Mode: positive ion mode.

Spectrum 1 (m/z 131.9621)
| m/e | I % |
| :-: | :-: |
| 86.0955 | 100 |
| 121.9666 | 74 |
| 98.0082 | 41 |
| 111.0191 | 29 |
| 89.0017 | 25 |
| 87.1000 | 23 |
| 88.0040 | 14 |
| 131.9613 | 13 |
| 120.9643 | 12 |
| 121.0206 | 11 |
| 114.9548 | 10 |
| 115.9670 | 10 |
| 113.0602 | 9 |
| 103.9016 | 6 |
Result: No confident formula. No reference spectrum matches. Observed at 864 s.

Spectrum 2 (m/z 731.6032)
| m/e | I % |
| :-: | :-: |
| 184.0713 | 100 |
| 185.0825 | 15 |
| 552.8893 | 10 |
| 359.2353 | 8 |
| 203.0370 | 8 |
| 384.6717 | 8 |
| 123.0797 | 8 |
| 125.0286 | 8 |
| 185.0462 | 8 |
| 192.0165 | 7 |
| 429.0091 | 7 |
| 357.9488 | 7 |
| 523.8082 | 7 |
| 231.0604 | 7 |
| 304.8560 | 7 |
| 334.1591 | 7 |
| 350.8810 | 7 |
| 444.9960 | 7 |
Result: Tentative composition C41H84N2O6P+. Observed at 522 s.

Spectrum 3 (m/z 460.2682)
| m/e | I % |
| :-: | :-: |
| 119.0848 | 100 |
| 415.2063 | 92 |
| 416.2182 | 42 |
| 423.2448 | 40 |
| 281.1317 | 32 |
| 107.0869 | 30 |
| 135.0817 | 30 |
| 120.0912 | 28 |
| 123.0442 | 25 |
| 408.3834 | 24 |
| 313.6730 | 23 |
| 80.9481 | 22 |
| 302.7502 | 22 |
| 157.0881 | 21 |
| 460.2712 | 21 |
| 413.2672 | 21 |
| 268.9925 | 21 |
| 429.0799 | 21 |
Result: No confident formula. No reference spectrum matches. Observed at 413 s.

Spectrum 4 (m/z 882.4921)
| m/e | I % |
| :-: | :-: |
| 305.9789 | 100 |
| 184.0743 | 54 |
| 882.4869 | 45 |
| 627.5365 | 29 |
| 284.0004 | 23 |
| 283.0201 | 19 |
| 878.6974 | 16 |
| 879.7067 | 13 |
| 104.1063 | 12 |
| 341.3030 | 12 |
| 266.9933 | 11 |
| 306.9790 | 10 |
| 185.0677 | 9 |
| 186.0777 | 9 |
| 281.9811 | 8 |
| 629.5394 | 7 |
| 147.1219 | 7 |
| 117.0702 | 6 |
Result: No confident formula. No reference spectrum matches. Observed at 751 s.

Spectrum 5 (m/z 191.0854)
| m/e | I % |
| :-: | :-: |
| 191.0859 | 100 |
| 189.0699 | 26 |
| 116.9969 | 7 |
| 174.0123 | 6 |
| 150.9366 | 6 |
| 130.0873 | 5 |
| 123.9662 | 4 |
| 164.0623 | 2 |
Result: Tentative composition C15H11+. Observed at 460 s.

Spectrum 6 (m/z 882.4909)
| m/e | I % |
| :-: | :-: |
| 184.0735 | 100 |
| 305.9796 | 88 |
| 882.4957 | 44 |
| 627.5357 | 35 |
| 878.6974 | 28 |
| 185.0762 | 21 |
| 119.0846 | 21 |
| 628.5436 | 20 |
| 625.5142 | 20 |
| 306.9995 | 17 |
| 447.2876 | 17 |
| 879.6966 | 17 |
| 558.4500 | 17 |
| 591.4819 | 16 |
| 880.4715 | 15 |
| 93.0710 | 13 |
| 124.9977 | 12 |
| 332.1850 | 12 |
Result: No confident formula. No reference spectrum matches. Observed at 704 s.

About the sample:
MS platform: maXis 4G
Run details: run type: blank
Dataset: Nobel twin study blood plasma
